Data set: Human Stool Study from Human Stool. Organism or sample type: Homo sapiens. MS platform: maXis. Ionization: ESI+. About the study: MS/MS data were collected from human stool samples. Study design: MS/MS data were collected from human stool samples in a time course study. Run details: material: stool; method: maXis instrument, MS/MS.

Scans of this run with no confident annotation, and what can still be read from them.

{"title": 1, "rt_sec": 179, "prec_mz": 279.1683, "peak_mz": [103.057, 111.140, 111.982, 117.072, 120.082, 121.084, 139.060, 144.084, 144.879, 145.058, 145.102, 149.023, 150.027, 152.924, 161.138, 165.098, 166.089, 167.050, 170.912, 176.937, 177.869, 185.096, 194.951, 211.870, 219.954, 236.076, 240.997, 270.105], "int": [22, 8, 7, 7, 100, 12, 7, 7, 7, 9, 8, 30, 7, 8, 8, 7, 11, 7, 7, 11, 7, 10, 9, 7, 8, 11, 8, 10], "label": ["", "", "", "", "C8H10N+", "", "", "", "", "", "C11H13+", "C8H5O3+", "", "", "", "", "", "", "", "", "", "C13H13O+ (loss of C2H10N2O2)", "", "", "", "", "", ""]}
-> C15H23N2O3+; most likely C15H22N2O3 as [M+H]+. No structure assigned. Likely class: Carboxylic acids and derivatives. Confidence 0.71.

{"title": 2, "rt_sec": 196, "prec_mz": 453.2339, "peak_mz": [120.080, 127.051, 161.094, 171.075, 183.157, 187.141, 189.089, 196.121, 199.103, 207.115, 208.117, 232.998, 235.105, 265.157, 266.154, 268.044, 274.108, 276.027, 306.246, 316.173, 318.141, 340.165, 349.125, 356.157, 357.036, 379.358, 435.276, 442.179], "int": [100, 15, 34, 22, 13, 13, 16, 20, 14, 35, 15, 13, 23, 17, 14, 13, 15, 14, 13, 28, 13, 12, 14, 23, 14, 14, 14, 13], "label": ["C8H10N+", "C5H7N2O2+", "C6H13N2O3+", "C7H11N2O3+", "", "", "C7H13N2O4+", "", "C4H15N4O5+", "", "", "", "C7H15N4O5+", "", "C18H20NO+", "C11H10NO7+", "C15H16NO4+", "", "C19H32NO2+", "C15H26NO6+", "", "C19H22N3O3+", "C18H21O7+", "", "", "", "", ""]}
-> C21H33N4O7+; most likely C21H32N4O7 as [M+H]+. No structure assigned. Likely class: Polypeptides. This scan alone may not settle the call. Confidence 0.92.
Candidates for C21H32N4O7 [M+H]+, with the chance of each: 0.19 CC(C)C(NC(=O)C(Cc1ccccc1)NC(=O)C(CO)NC(=O)C(N)C(C)O)C(=O)O (in silico) | 0.81 other

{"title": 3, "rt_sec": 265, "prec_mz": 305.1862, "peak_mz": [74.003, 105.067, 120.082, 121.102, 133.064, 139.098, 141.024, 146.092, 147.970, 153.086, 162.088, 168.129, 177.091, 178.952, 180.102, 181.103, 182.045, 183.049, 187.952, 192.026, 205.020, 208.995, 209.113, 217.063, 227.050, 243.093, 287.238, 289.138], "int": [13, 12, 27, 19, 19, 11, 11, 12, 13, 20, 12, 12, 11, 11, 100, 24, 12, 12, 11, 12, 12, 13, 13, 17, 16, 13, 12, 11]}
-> Best ion formula, uncertain: C17H25N2O3+. This scan alone may not settle the call. Much of the strong signal is not assigned to this ion.

{"title": 4, "rt_sec": 269, "prec_mz": 507.2793, "peak_mz": [103.052, 120.082, 121.080, 129.105, 137.092, 159.094, 189.229, 201.121, 202.077, 202.127, 206.131, 229.117, 230.121, 231.116, 231.178, 233.169, 243.134, 249.122, 259.112, 261.138, 262.128, 279.132, 279.168, 280.177, 283.097, 302.152, 336.050, 339.226], "int": [16, 92, 35, 23, 12, 15, 12, 100, 12, 15, 12, 66, 13, 18, 18, 18, 14, 16, 13, 15, 12, 13, 41, 23, 19, 15, 13, 13], "label": ["C8H7+", "C8H10N+", "", "", "C4H13N2O3+", "", "", "C9H17N2O3+", "", "", "", "", "", "C18H15+", "", "", "C11H19N2O4+", "", "C19H15O+", "", "C11H20NO6+", "", "", "C12H26NO6+", "", "C16H20N3O3+", "", ""]}
-> Best ion formula, uncertain: C25H39N4O7+. This scan alone may not settle the call. Confidence 0.81.
Candidates for C25H38N4O7 [M+H]+, with the chance of each: 0.25 CC(C)CC(NC(=O)C(NC(=O)C(N)CCC(=O)O)C(C)C)C(=O)NC(Cc1ccccc1)C(=O)O | 0.03 CC(C)CC(NC(=O)C(Cc1ccccc1)NC(=O)C(NC(=O)C(N)CCC(=O)O)C(C)C)C(=O)O (in silico) | 0.72 other

{"title": 5, "rt_sec": 272, "prec_mz": 429.2251, "peak_mz": [120.088, 130.069, 136.077, 139.062, 159.095, 159.116, 163.132, 188.067, 206.977, 210.110, 219.110, 245.092, 251.067, 261.134, 262.132, 268.120, 269.107, 286.129, 287.113, 304.141, 304.190, 305.143, 365.249, 412.324, 413.317, 414.339, 427.193, 429.228], "int": [5, 8, 6, 8, 5, 5, 5, 5, 4, 8, 4, 5, 4, 9, 7, 6, 5, 9, 8, 100, 6, 12, 6, 8, 6, 7, 8, 5], "label": ["", "", "C8H10NO+", "C5H7N4O+", "", "C12H15+", "", "C6H10N3O4+", "", "", "C7H15N4O4+", "C13H13N2O3+", "C16H11O3+", "", "", "C14H14N5O+", "C19H13N2+", "C14H16N5O2+", "C14H15N4O3+", "", "C18H26NO3+", "", "", "", "", "", "", "C21H29N6O4+ (precursor)"]}
-> Best ion formula, uncertain: C21H29N6O4+. This scan alone may not settle the call. Confidence 0.79.

{"title": 6, "rt_sec": 275, "prec_mz": 594.3988, "peak_mz": [91.055, 114.091, 120.081, 129.107, 135.082, 140.108, 155.073, 162.129, 208.151, 213.165, 255.219, 260.066, 264.144, 279.147, 291.170, 342.200, 344.672, 363.098, 389.680, 413.421, 433.318, 485.146, 534.796, 576.386, 577.393, 578.396, 592.386, 594.401], "int": [12, 7, 15, 12, 7, 15, 11, 16, 8, 12, 8, 7, 10, 8, 8, 9, 7, 9, 8, 7, 10, 8, 8, 33, 13, 11, 16, 100], "label": ["C7H7+", "C6H12NO+", "C8H10N+", "", "C9H11O+", "C8H14NO+", "", "C11H16N+", "", "C16H21+", "", "", "C11H22NO6+", "", "", "", "", "", "", "", "C23H45O7+", "", "", "C33H54NO7+ (loss of H2O)", "", "", "", "C33H56NO8+ (precursor)"]}
-> C33H56NO8+; most likely C33H55NO8 as [M+H]+. No structure assigned. Likely class: Steroids and steroid derivatives. This scan alone may not settle the call. Confidence 0.86.

{"title": 7, "rt_sec": 284, "prec_mz": 392.2587, "peak_mz": [92.981, 120.082, 121.094, 127.056, 149.020, 163.003, 170.067, 171.108, 180.102, 183.111, 183.987, 191.060, 207.060, 221.108, 233.169, 245.038, 245.192, 257.132, 270.131, 280.873, 295.131, 306.115, 307.135, 308.257, 309.154, 311.161, 312.157, 335.177], "int": [8, 100, 9, 8, 8, 9, 8, 8, 16, 8, 9, 12, 8, 9, 11, 11, 10, 14, 9, 8, 11, 8, 10, 10, 9, 19, 11, 11], "label": ["", "C8H10N+", "", "C10H7+", "", "", "", "", "C10H14NO2+", "", "", "", "", "", "", "", "C17H25O+", "", "", "", "", "", "", "", "", "", "", ""]}
-> Best ion formula, uncertain: C26H34NO2+. Confidence 0.66.

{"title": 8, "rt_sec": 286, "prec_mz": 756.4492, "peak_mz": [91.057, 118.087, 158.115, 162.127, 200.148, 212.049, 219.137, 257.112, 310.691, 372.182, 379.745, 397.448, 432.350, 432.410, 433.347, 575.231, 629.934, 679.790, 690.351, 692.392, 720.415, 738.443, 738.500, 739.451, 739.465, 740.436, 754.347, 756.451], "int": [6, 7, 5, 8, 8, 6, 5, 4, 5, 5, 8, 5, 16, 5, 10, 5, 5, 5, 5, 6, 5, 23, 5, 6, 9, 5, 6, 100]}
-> Mass differences fit H2O to 738.443, C12H20O10 to 432.350. By mass alone: 118.087 C5H12NO2+. No formula scored well. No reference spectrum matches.

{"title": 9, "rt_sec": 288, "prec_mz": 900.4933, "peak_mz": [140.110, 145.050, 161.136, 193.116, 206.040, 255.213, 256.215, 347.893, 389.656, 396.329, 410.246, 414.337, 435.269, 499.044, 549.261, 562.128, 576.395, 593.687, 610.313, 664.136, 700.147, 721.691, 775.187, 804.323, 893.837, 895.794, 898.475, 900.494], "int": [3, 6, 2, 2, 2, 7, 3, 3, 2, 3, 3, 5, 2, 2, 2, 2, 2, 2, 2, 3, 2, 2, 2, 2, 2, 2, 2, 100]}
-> Best ion formula, uncertain: C45H74NO17+.

{"title": 10, "rt_sec": 289, "prec_mz": 576.3879, "peak_mz": [120.080, 135.122, 136.077, 142.125, 145.098, 147.117, 159.119, 160.120, 161.133, 162.126, 213.160, 235.109, 239.149, 255.210, 256.214, 274.232, 335.879, 352.043, 372.145, 396.326, 397.333, 414.340, 415.342, 435.269, 436.275, 463.253, 573.029, 576.387], "int": [4, 2, 3, 3, 3, 4, 3, 3, 10, 3, 3, 3, 3, 27, 7, 3, 3, 3, 3, 6, 3, 4, 6, 5, 3, 3, 3, 100], "label": ["C8H10N+", "", "C8H10NO+", "", "", "C11H15+", "C12H15+", "", "C12H17+", "C11H16N+", "", "", "C10H23O6+", "C19H27+", "", "", "", "", "", "C27H42NO+", "C24H45O4+", "C27H44NO2+", "C24H47O5+", "", "", "", "", "C33H54NO7+ (precursor)"]}
-> Best ion formula, uncertain: C33H54NO7+. Confidence 0.55.

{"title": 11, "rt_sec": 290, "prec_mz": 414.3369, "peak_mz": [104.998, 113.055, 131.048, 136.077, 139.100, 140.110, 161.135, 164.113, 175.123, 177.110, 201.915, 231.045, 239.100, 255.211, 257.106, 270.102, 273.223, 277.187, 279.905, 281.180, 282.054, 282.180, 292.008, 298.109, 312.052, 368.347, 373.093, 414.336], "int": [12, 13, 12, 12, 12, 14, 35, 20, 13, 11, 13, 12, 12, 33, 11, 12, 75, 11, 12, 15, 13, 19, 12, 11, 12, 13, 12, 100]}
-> Best ion formula, uncertain: C27H44NO2+. Much of the strong signal is not assigned to this ion.

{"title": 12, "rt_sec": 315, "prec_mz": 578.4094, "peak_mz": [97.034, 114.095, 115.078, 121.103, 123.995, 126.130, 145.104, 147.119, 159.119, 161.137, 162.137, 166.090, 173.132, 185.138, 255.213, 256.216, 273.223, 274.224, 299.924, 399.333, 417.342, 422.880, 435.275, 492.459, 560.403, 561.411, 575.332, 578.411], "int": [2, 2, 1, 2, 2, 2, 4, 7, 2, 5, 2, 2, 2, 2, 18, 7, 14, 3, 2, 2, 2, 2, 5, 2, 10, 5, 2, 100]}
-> Mass differences fit H2O to 560.403. By mass alone: 126.130 C8H16N+, 121.103 C9H13+. No formula scored well. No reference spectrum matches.

{"title": 13, "rt_sec": 316, "prec_mz": 902.5173, "peak_mz": [114.093, 115.097, 124.117, 127.039, 131.089, 145.052, 161.138, 163.062, 173.132, 201.124, 255.211, 256.218, 273.224, 314.209, 386.254, 398.342, 416.354, 417.362, 442.219, 516.249, 517.251, 578.410, 587.292, 597.324, 884.500, 885.511, 900.509, 902.520], "int": [2, 1, 1, 1, 1, 4, 2, 3, 2, 2, 7, 2, 4, 1, 1, 1, 7, 3, 1, 5, 2, 3, 2, 1, 3, 1, 1, 100], "label": ["C6H12NO+", "", "", "C6H7O3+", "", "", "", "C6H11O5+", "C13H17+", "", "C19H27+", "", "C19H29O+", "", "C20H36NO6+", "C27H44NO+", "C27H46NO2+", "", "", "C24H38NO11+", "", "C33H56NO7+", "C25H47O15+", "C31H49O11+", "C45H74NO16+ (loss of H2O)", "", "", "C45H76NO17+ (precursor)"]}
-> C45H76NO17+; most likely C45H75NO17 as [M+H]+. No structure assigned. Confidence 0.74.
Candidates for C45H75NO17 [M+H]+, with the chance of each: 0.39 CC1CCC2(NC1)OC1CC3C4CCC5CC(OC6OC(CO)C(OC7OC(CO)C(O)C(O)C7OC7OC(CO)C(O)C(O)C7O)C(O)C6O)CCC5(C)C4CCC3(C)C1C2C | 0.61 other

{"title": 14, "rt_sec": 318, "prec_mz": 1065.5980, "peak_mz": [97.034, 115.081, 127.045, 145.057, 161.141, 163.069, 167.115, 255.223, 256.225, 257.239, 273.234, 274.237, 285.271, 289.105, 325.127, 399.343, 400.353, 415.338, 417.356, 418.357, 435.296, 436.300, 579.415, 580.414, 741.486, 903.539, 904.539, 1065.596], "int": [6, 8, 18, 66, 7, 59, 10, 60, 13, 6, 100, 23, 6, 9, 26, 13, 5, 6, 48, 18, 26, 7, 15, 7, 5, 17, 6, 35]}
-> Mass differences fit C6H10O5 to 903.539. By mass alone: 161.141 C6H17N4O+. No formula scored well. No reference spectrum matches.

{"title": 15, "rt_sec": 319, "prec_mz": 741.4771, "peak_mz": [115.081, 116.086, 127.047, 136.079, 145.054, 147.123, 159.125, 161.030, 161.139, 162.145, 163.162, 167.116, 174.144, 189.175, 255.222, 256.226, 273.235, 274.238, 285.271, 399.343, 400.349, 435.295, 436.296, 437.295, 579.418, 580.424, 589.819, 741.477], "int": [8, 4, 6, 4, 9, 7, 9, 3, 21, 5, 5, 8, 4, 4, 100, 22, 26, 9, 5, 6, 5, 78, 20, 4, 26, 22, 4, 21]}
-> By mass alone: 161.139 C6H17N4O+, 147.123 C5H15N4O+. No formula scored well. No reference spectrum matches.
